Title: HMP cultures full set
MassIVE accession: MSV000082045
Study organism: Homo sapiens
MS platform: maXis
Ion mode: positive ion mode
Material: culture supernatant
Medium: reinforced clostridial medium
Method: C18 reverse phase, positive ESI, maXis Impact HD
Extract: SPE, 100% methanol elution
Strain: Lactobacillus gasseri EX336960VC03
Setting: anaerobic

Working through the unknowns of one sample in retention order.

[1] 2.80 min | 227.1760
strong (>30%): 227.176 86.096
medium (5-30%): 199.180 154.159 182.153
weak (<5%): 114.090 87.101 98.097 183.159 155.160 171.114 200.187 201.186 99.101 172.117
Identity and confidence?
Fragments: 199.180 C11H23N2O+, 182.153 C11H20NO+, 154.159 C10H20N+, 114.090 C6H12NO+, 98.097 C6H12N+, 86.096 C5H12N+. Tentatively Cyclo(L-leucyl-leucyl), CC(C)CC1NC(=O)C(CC(C)C)NC1=O or a related isomer (C12H22N2O2, [M+H]+). Class: Carboxylic acids and derivatives.
Ranked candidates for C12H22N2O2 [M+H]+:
51% Cyclo(L-leucyl-leucyl), CC(C)CC1NC(=O)C(CC(C)C)NC1=O
4% Cyclo-(Leu-Ile), CCC(C)C1N=C(O)C(CC(C)C)N=C1O
45% something else

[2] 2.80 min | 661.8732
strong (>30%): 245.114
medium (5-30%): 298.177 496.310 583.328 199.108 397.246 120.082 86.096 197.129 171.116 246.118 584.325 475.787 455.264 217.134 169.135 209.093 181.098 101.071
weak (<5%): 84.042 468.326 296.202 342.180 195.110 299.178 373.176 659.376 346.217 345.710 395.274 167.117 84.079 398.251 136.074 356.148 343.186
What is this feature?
Fragments with one fitting formula: 101.071 C4H9N2O+, 86.096 C5H12N+.

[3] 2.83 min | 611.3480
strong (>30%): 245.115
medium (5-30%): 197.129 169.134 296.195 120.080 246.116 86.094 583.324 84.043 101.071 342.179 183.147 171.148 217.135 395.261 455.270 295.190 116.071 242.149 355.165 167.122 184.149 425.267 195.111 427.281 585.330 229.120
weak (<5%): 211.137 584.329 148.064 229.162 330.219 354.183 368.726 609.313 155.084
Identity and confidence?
Fragments with one fitting formula: 116.071 C5H10NO2+, 101.071 C4H9N2O+.

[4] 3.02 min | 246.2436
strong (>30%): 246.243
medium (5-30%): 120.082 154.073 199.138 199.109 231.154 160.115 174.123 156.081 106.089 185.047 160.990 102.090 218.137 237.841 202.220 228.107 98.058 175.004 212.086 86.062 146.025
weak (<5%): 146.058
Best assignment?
Ion formula C14H32NO2+; adduct and structure open. This scan alone may not settle the call.

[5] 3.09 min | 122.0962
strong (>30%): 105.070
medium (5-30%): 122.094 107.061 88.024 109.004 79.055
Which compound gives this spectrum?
Ion formula C8H12N+; adduct and structure open. This scan alone may not settle the call.

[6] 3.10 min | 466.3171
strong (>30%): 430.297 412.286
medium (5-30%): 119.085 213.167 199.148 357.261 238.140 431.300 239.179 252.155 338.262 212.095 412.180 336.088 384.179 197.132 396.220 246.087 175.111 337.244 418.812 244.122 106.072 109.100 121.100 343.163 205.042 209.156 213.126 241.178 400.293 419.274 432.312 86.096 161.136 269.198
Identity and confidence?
Fragments: 430.297 C26H40NO4+, 412.286 C26H38NO3+. Best ion formula, uncertain: C26H44NO6+.
Ranked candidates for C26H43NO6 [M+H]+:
4% CC(CCC(=O)NCC(=O)O)C1CCC2C3CC(O)C4CC(O)CCC4(C)C3CC(O)C12C
4% CCCC(C)C1CCC2C3C(O)CC4CC(O)(NC(=O)C(=O)O)CCC4(C)C3CC(O)C12C
3% CC(CCC(=O)NCC(=O)O)C1CCC2C3(O)CCC4CC(O)CCC4(C)C3CC(O)C12C
89% something else

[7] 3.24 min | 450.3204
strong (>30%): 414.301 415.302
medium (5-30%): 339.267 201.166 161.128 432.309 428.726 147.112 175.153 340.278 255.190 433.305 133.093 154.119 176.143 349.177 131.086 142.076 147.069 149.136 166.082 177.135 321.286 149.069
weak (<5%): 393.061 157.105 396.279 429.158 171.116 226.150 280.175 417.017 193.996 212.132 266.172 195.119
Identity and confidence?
Fragment formulas: 432.309 C26H42NO4+, 414.301 C26H40NO3+, 339.267 C24H35O+, 176.143 C12H18N+, 171.116 C13H15+, 131.086 C10H11+. Ion C26H44NO5+, likely [M+H]+ of C26H43NO5; structure open.
Ranked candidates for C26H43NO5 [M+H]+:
30% glycodeoxycholic acid, CC(CCC(=O)NCC(=O)O)C1CCC2C3CCC4CC(O)CCC4(C)C3CC(O)C12C
6% Glycohyodeoxycholic acid, CC(CCC(=O)NCC(=O)O)C1CCC2C3CC(O)C4CC(O)CCC4(C)C3CCC12C
64% something else

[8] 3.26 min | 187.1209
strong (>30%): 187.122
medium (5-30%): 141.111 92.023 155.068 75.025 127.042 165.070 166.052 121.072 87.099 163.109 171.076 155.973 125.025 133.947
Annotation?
Best ion formula, uncertain: C10H16N2Na+. Another ion of the same compound would help confirm this.
